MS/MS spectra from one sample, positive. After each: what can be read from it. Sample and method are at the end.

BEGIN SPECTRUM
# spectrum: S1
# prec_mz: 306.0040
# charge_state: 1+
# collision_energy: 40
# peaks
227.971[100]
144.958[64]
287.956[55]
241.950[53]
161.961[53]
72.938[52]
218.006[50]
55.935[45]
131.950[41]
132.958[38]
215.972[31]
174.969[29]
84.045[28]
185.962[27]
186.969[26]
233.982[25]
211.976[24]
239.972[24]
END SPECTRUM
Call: Likely inorganic or metal-containing ion. Confidence 0.80. Observed at 121 s.

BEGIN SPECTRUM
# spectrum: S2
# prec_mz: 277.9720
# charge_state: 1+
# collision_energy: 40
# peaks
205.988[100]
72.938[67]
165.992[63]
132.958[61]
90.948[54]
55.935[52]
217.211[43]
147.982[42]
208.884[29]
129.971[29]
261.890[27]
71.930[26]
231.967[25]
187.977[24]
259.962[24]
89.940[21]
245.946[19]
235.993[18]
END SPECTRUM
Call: Likely inorganic or metal-containing ion. Confidence 0.80. Observed at 121 s.

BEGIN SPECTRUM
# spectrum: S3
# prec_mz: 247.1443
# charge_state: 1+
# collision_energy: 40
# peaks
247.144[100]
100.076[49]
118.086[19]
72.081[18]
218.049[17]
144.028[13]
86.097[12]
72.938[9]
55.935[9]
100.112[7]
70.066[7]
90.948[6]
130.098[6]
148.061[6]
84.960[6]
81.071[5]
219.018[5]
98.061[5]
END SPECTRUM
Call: Small ions: 100.112 C6H14N+, 100.076 C5H10NO+, 98.061 C5H8NO+, 86.097 C5H12N+, 81.071 C6H9+, 72.081 C4H10N+, 70.066 C4H8N+. Candidate ion formulas, none certain: C14H19N2O2+ (score 0.39, explains 51%). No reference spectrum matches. The spectrum may be mixed. Observed at 121 s.

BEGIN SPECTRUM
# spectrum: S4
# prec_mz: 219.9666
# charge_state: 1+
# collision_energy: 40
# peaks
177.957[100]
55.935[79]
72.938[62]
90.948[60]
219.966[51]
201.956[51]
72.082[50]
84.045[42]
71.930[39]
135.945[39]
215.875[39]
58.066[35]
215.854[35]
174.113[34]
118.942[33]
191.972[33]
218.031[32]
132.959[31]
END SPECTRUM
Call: Likely inorganic or metal-containing ion. Confidence 0.80. The spectrum may be mixed. Observed at 121 s.

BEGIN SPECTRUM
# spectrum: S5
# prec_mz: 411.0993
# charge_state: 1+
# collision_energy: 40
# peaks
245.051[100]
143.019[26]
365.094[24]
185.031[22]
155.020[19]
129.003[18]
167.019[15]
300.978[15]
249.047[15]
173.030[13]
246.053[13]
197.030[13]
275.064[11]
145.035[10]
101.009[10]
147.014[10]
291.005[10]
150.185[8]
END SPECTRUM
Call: Precursor loses CH2O2 to 365.094, C6H10O5 to 249.047. No confident formula. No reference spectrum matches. Observed at 121 s.

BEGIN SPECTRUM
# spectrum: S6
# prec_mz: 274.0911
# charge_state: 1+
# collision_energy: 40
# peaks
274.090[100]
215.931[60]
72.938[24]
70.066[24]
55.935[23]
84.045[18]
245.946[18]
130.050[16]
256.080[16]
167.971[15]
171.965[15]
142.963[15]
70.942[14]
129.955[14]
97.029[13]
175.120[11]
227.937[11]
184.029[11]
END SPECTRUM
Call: Small ions: 130.050 C5H8NO3+, 97.029 C5H5O2+, 84.045 C4H6NO+, 70.066 C4H8N+. No confident formula. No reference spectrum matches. The spectrum may be mixed. Observed at 121 s.

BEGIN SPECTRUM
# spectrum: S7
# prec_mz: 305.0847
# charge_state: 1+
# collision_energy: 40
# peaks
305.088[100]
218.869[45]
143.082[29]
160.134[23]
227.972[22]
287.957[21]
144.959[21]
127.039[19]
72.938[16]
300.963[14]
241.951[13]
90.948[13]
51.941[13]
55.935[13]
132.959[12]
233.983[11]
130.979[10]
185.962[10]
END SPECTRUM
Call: Small ions: 143.082 C6H11N2O2+, 127.039 C6H7O3+. No confident formula. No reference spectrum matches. Observed at 121 s.

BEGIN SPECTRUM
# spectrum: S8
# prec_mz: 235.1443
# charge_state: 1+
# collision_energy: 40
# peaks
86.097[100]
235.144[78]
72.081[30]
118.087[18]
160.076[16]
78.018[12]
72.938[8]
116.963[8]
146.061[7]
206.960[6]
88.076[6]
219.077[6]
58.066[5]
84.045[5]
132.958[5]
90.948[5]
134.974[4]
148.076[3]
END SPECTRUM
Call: Tentatively CC(O)CNCCc1c[nH]c2ccc(O)cc12 or a related isomer (C13H18N2O2, [M+H]+). This spectrum alone may not be enough to confirm it. Confidence 0.55. The spectrum may be mixed. Observed at 121 s.
Candidates for C13H18N2O2 [M+H]+, with the chance of each: 0.38 CC(O)CNCCc1c[nH]c2ccc(O)cc12 | 0.03 CC(CO)NCCc1c[nH]c2ccc(O)cc12 | 0.59 something else
Peak assignments: 58.066 C3H8N+ | 72.081 C4H10N+ | 84.045 C4H6NO+ | 86.097 C5H12N+ | 88.076 C4H10NO+ | 118.087 C5H12NO2+ | 146.061 C9H8NO+ (loss of C4H11NO) | 160.076 C10H10NO+ (loss of C3H9NO) | 235.144 precursor

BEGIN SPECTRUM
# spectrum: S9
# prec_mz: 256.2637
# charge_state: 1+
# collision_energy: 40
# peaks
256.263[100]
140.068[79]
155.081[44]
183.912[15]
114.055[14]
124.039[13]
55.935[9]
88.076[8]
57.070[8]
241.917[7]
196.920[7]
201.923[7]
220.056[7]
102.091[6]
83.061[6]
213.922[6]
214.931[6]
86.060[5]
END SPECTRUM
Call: Ion formula probably C16H34NO+. This spectrum alone may not be enough to confirm it. Some main peaks are unassigned, so the spectrum may be mixed. The spectrum may be mixed. Observed at 122 s.

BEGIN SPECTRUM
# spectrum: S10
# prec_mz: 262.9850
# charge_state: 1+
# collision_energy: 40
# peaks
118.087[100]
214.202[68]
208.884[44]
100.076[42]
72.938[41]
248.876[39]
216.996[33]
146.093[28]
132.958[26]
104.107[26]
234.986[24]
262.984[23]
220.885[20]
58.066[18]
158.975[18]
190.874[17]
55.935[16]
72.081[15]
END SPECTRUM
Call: Small ions: 58.066 C3H8N+. No confident formula. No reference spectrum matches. The spectrum may be mixed. Observed at 122 s.

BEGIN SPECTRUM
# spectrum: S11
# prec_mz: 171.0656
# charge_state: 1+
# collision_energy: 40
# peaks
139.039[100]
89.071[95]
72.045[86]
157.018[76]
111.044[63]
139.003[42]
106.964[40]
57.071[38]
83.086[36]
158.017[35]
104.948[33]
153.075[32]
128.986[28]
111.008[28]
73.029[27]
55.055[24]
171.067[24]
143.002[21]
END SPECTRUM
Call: Precursor loses CH4O to 139.039, C2H4O2 to 111.044. Small ions: 111.044 C6H7O2+, 111.008 C5H3O3+, 89.071 C3H9N2O+, 83.086 C6H11+, 73.029 C3H5O2+, 57.071 C4H9+, 55.055 C4H7+. No confident formula. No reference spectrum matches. The spectrum may be mixed. Observed at 122 s.

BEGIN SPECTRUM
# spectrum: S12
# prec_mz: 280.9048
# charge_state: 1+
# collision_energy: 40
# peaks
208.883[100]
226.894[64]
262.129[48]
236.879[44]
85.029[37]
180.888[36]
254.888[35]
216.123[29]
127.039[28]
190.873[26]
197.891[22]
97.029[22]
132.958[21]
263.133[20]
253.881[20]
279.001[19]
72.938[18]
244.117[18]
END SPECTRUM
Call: Likely inorganic or metal-containing ion. Confidence 0.80. The spectrum may be mixed. Observed at 122 s.

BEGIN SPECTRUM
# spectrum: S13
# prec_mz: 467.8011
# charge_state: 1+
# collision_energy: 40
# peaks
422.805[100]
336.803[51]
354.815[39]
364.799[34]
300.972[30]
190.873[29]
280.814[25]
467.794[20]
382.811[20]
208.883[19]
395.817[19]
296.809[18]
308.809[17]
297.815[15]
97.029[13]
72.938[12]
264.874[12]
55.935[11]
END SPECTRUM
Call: Likely inorganic or metal-containing ion. Confidence 0.80. Observed at 122 s.

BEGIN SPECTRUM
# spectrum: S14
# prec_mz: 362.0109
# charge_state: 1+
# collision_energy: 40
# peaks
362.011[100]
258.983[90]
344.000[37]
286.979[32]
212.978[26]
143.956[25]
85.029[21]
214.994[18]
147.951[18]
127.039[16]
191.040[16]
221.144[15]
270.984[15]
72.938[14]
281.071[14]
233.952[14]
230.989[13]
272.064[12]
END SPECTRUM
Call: Precursor loses C2H5NO2 to 286.979. Small ions: 85.029 C4H5O2+. No confident formula. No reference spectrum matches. Observed at 123 s.

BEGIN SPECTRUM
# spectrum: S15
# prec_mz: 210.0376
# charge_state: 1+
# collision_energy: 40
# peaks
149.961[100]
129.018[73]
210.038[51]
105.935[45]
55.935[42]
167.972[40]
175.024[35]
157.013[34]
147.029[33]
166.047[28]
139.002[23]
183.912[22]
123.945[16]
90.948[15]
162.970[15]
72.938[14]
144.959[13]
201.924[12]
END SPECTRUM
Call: Likely inorganic or metal-containing ion. Confidence 0.80. The spectrum may be mixed. Observed at 123 s.

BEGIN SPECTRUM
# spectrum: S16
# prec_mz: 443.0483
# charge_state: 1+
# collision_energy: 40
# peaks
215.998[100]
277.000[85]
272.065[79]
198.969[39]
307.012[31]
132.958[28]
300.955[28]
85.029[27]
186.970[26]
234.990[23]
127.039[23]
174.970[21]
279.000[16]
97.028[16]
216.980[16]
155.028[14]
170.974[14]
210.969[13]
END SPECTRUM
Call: Small ions: 85.029 C4H5O2+. No confident formula. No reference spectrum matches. Observed at 123 s.

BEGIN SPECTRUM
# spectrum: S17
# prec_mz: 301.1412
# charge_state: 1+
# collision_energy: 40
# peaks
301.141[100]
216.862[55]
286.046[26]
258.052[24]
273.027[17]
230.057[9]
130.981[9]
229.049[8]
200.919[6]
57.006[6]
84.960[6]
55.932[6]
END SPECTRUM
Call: Ion formula probably C16H22NaO4+. This ion alone may not settle the call. The spectrum may be mixed. Observed at 123 s.

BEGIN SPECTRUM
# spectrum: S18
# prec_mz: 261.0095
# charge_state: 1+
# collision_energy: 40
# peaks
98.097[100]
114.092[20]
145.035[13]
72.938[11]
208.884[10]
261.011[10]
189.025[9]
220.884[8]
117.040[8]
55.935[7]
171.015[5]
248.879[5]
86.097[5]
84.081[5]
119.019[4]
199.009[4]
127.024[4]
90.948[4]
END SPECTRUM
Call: No confident formula. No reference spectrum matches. The spectrum may be mixed. Observed at 123 s.

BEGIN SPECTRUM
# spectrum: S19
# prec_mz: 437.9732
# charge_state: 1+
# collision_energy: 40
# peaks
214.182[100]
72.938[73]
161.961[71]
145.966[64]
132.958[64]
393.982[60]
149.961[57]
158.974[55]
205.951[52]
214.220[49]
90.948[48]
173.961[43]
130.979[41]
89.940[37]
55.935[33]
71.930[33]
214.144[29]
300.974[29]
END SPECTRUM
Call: Likely inorganic or metal-containing ion. Confidence 0.65. Observed at 123 s.

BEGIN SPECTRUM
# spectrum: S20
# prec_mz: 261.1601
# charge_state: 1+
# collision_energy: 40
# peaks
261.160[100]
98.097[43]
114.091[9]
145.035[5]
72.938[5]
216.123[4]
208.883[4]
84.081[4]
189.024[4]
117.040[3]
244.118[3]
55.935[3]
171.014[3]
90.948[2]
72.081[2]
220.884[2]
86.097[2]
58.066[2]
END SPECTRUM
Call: Small ions: 98.097 C6H12N+, 84.081 C5H10N+. Candidate ion formulas, none certain: C15H21N2O2+ (score 0.37, explains 42%). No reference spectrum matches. Observed at 123 s.

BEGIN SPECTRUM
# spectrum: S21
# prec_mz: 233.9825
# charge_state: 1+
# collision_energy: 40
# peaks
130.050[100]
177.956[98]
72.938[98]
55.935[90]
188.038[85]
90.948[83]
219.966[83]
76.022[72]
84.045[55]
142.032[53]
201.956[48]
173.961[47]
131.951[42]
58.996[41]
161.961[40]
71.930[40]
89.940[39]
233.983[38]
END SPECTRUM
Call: Likely inorganic or metal-containing ion. Confidence 0.80. Observed at 123 s.

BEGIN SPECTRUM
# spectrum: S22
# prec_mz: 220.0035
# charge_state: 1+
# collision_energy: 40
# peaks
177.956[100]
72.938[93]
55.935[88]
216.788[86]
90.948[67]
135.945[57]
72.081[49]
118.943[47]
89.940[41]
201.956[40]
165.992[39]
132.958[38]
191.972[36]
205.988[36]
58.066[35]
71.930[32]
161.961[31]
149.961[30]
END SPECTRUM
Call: Likely inorganic or metal-containing ion. Confidence 0.80. The spectrum may be mixed. Observed at 123 s.

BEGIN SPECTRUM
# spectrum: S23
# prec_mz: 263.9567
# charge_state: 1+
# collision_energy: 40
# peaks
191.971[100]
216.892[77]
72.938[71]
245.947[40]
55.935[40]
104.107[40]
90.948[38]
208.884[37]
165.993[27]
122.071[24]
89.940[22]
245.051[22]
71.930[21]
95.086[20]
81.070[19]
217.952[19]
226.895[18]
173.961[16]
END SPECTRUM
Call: Likely inorganic or metal-containing ion. Confidence 0.65. The spectrum may be mixed. Observed at 123 s.

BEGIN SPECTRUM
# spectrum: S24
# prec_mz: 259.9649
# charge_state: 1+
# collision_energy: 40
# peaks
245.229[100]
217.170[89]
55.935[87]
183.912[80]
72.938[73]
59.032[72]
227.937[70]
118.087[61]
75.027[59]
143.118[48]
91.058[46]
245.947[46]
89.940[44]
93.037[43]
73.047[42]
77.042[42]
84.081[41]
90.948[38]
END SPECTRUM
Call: No confident formula. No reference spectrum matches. The spectrum may be mixed. Observed at 124 s.

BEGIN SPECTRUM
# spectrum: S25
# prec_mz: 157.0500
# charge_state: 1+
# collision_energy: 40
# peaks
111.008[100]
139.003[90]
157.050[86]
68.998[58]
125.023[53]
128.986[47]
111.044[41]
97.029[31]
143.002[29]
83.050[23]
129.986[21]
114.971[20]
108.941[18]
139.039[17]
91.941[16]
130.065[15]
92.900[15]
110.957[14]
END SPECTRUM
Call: C7H9O4+; most likely C7H8O4 as [M+H]+. No structure assigned. The spectrum may be mixed. Observed at 124 s.

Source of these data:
Organism: Triticum aestivum
Acquired on: Thermo Q Exactive HF-X Orbitrap
Run details: strain: Zhengmai 7698; material: grain; method: positive polarity, C18; extract: 80% methanol; cultivar: ZM7698; chromatography: Reversed phase; Thermo Hypersil GOLD C18 (100 x 2.1mm, 1.9um)
Dataset: Comparative untargeted metabolomics analysis the wheat grains in cultivars zhengmai 7698 and zhoumai 22
